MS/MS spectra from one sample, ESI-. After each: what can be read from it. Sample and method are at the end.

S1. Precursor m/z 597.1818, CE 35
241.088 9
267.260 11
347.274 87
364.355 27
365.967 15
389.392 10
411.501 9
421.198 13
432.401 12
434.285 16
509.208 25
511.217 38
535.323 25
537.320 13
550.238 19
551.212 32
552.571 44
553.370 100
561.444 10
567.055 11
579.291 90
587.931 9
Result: Best ion formula, uncertain: C27H33O15-. This ion alone may not settle the call. Much of the strong signal is not assigned to this ion. It comes off at 39.3 min.

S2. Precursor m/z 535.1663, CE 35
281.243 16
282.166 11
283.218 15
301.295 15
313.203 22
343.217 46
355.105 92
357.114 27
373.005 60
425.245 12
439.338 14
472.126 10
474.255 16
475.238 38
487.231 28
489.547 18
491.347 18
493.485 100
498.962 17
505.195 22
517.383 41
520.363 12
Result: Precursor loses C6H12O6 to 355.105. Best ion formula, uncertain: C22H31O15-. Much of the strong signal is not assigned to this ion. It comes off at 39.0 min.

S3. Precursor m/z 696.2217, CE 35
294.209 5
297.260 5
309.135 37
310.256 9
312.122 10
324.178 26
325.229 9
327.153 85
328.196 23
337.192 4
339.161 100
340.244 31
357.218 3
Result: Ion C32H39O17-, likely [M-H]- of C32H40O17; structure open. What was isolated is the M+1 isotope of that ion. (p = 0.79) The spectrum may be mixed. It comes off at 39.1 min.

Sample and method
Listed for the study as a whole: Petroselinum crispum, blank sample
Mass spectrometer: LTQ-FT (Thermo Fisher Scientific)
Run details: cultivar: Paramount; treatment: cultivation shelf grown; tissue: root
Data set: LC-MS analysis of parsley
